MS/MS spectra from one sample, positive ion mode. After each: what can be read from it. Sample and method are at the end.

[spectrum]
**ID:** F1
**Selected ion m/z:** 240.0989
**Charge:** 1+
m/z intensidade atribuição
105.034 100 C7H5O+
106.037 9
176.071 4
180.066 29 C9H10NO3+ (loss of CH4N2O)
181.069 4
194.081 4
Result: Best ion formula, uncertain: C10H14N3O4+. (p = 0.58). RT 1.6 min.
Candidates for C10H10N2O4 [M+NH4]+, with the chance of each: NC(=O)OC(=O)CNC(=O)c1ccccc1 (in silico), p=0.13; none of these, p=0.87

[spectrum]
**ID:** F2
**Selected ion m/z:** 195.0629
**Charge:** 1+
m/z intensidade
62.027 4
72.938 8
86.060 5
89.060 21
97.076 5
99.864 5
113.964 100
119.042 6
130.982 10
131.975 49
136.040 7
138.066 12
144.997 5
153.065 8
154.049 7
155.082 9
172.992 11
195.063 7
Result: Small ions: 138.066 C6H8N3O+, 89.060 C4H9O2+. Often a marker: 89.060 (polyethylene glycol unit); isomers are possible. RT 1.2 min.

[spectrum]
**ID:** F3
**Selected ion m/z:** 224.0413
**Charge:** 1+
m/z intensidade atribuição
61.011 43 C2H5S+
67.055 10 C5H7+
71.049 23 C4H7O+
71.086 4
72.938 6
88.022 36 C3H6NS+
95.049 34 C6H7O+
101.042 11 C5H9S+
113.060 70 C6H9O2+
113.964 49 C3NO2S+
115.058 19 C6H11S+
126.022 30 C2H8NO3S+ (loss of C5H6S)
130.032 8 C5H8NOS+ (loss of C2H6O2S)
131.974 15 C3H2NO3S+ (loss of C4H12S)
134.027 100 C4H8NO2S+ (loss of C3H6OS)
135.030 4
141.091 4
141.959 46
143.053 62 C7H11OS+ (loss of H3NO2S)
159.048 14 C7H11O2S+ (loss of H3NOS)
159.969 41
161.063 25 C7H13O2S+ (loss of HNOS)
164.071 28
165.055 6
176.038 9 C6H10NO3S+ (loss of CH4S)
182.985 17
206.118 8
207.051 25
Result: Ion C7H14NO3S2+, likely [M+H]+ of C7H13NO3S2; structure open. (p = 0.80). RT 1.7 min.
Candidates for C7H13NO3S2 [M+H]+, with the chance of each: 2-acetamido-3-(methylsulfanylmethylsulfanyl)propanoic acid, CSCSCC(NC(C)=O)C(=O)O, p=0.26; none of these, p=0.74

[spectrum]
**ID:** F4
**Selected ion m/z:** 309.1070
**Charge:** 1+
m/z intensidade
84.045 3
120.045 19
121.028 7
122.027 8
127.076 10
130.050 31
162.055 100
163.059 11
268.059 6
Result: Small ions: 130.050 C5H8NO3+, 127.076 C7H11O2+. RT 1.6 min.

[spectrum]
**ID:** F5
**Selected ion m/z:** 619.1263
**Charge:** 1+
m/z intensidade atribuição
54.935 4
60.045 6
70.066 7
145.025 8 C7H6NaO2+
181.011 17 C6H6NaO5+
199.021 100 C6H8NaO6+
207.796 4
218.244 5
242.282 5
321.058 67 C13H14NaO8+
494.392 5
589.908 5
Result: Best ion formula, uncertain: C26H28NaO16+. (p = 0.77). RT 1.7 min.

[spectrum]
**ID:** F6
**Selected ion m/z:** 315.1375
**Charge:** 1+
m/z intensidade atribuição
84.045 3
85.029 4
88.039 61 C3H6NO2+
91.054 31 C7H7+
105.034 16 C7H5O+
112.039 4 C5H6NO2+
130.050 100 C5H8NO3+
131.054 4
137.060 6 C8H9O2+
138.055 4
158.080 3
162.022 3
182.064 3
231.022 6
232.027 11
233.009 3
270.080 9 C12H16NO4S+ (loss of C2H7N)
275.032 26
297.192 16
298.197 4
Result: Best ion formula, uncertain: C14H23N2O4S+. (p = 0.51). RT 1.6 min.

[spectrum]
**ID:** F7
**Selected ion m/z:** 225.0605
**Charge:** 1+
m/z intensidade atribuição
61.011 34 C2H5S+
67.055 13 C5H7+
71.050 48 C4H7O+
95.049 16 C6H7O+
105.034 6 C7H5O+
113.060 100 C6H9O2+
113.964 27
114.063 9
115.058 28 C6H11S+
125.024 6
126.022 12
131.975 7
134.027 8
141.959 20
143.053 21 C7H11OS+ (loss of CH6O2S)
159.969 17
161.063 27 C7H13O2S+ (loss of CH4OS)
167.034 6
177.058 16 C7H13O3S+ (loss of CH4S)
182.986 7
185.045 13
207.050 17 C8H15O2S2+ (loss of H2O)
Result: Ion C8H17O3S2+, likely [M+H]+ of C8H16O3S2; structure open. (p = 0.73). RT 1.5 min.

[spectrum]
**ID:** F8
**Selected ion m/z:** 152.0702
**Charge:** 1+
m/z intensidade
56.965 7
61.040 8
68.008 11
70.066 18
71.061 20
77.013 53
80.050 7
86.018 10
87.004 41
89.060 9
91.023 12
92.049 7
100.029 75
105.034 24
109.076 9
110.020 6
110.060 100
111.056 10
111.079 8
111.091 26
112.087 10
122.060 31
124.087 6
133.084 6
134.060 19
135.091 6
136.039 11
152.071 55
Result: Ion C8H10NO2+, likely [M+H]+ of C8H9NO2; structure open. RT 1.3 min.

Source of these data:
Species: Rattus norvegicus
Instrument: Q Exactive
Preparation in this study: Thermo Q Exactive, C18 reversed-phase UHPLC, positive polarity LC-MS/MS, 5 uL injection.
Material: urine
Method: C18 RP-UHPLC, Q Exactive, positive mode
MassIVE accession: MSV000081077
